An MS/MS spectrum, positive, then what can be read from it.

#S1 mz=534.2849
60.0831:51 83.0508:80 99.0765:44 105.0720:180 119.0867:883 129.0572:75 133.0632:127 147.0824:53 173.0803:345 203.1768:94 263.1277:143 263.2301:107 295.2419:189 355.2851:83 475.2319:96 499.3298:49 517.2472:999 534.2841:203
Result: Small ions: 119.0867 C9H11+, 83.0508 C5H7O+. Eluted at 7.9 min.

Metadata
Source given for the study: unidentified soil organisms
Acquired on: TripleTOF 5600
Method: positive mode, TripleTOF 5600
Material: soil
Data set: Nitrogen deposition soil samples
